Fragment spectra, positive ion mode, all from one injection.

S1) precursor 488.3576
89.0594	11
121.0638	13	C8H9O+
133.0841	17
147.0806	6	C10H11O+
164.1071	2
165.0892	7	C10H13O2+
177.1132	11
209.1102	2
221.1356	4
233.1892	18	C16H25O+ (*CCOc1ccc(C(C)(C)CC(C)(C)C)cc1)
243.1200	2
259.2047	2
277.2149	18
278.2180	4
321.2453	2
359.2055	39	C18H31O7+ (*c1ccc(OCCOCCOCCOCCOCCOCCO)cc1)
360.2092	9
471.3307	100	C26H47O7+ (loss of NH3)
472.3319	27
473.3369	4
488.3571	74	C26H50NO7+ precursor
Assignment: [M+NH4]+ of C26H46O7, probably CC(C)(C)CC(C)(C)c1ccc(OCCOCCOCCOCCOCCOCCO)cc1. Class: Benzene and substituted derivatives. (p = 0.76). RT 7.6 min.
Structure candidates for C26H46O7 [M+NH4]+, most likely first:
- CC(C)(C)CC(C)(C)c1ccc(OCCOCCOCCOCCOCCOCCO)cc1: 0.76
- something else: 0.24

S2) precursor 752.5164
89.0600	13	C4H9O2+
121.0618	3
133.0863	10	C6H13O3+
135.0807	2	C9H11O+
147.0792	5	C10H11O+
149.0955	2	C10H13O+
165.0899	2	C10H13O2+
167.1017	1
171.0632	1	C8H11O4+
177.1128	5	C8H17O4+
215.0904	1	C10H15O5+
221.1417	1
233.1914	15	C16H25O+
234.1917	2
277.2169	11	C18H29O2+
278.2273	3
321.2401	2	C20H33O3+
347.1659	1
523.2684	2	C24H43O12+
623.3631	2	C30H55O13+ (loss of C8H19N)
624.3616	1	C29H54NO13+ (loss of C9H20)
685.3752	2
691.4706	1
735.4865	11	C38H71O13+ (loss of NH3)
735.5743	1
736.4965	7
737.4931	1
752.5152	100	C38H74NO13+ precursor
Assignment: Likely formula C38H70O13 ([M+NH4]+, ion C38H74NO13+). A better scan would help confirm this. (p = 0.92). RT 7.6 min.
Structure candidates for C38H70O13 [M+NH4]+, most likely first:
- CC(C)(C)CC(C)(C)c1ccc(OCCOCCOCCOCCOCCOCCOCCOCCOCCOCCOCCOCCO)cc1: 0.25
- CCCCCCCCc1ccc(OCCOCCOCCOCCOCCOCCOCCOCCOCCOCCOCCOCCO)cc1: 0.15
- something else: 0.60

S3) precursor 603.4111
89.0584	31	C4H9O2+
113.1326	7	C8H17+
117.0917	6	C6H13O2+
119.0852	10	C9H11+
121.0624	19
131.0680	8
133.0848	65	C6H13O3+
135.0785	6	C9H11O+
147.0781	13
165.0894	6	C10H13O2+
175.0962	11	C8H15O4+
177.1110	45	C8H17O4+
178.1166	12
209.1170	19	C12H17O3+
221.1374	24	C10H21O5+
233.1896	40	C16H25O+
234.2144	6
265.1614	8	C12H25O6+
277.2152	68	C18H29O2+
278.2149	10
321.2454	16
353.2284	6	C20H33O5+
365.2723	6
409.2918	5	C24H41O5+ (loss of C8H18O5)
491.2849	33	C24H43O10+ (loss of C8H16)
492.2836	10
559.3784	7	C30H55O9+ (loss of C2H4O)
603.4093	100	C32H59O10+ precursor
Assignment: Likely formula C32H58O10 ([M+H]+, ion C32H59O10+). A better scan would help confirm this. (p = 0.89). RT 7.6 min.
Structure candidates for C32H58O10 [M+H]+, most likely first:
- Igepal CA, CC(C)(C)CC(C)(C)c1ccc(OCCOCCOCCOCCOCCOCCOCCOCCOCCO)cc1: 0.21
- something else: 0.79

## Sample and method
Organism: Citrus sinensis
MS platform: maXis 4G
Study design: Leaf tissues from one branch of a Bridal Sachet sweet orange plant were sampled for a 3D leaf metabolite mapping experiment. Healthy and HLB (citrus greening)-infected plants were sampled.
This injection: material: leaf; extract: ethanol (100%)
Study: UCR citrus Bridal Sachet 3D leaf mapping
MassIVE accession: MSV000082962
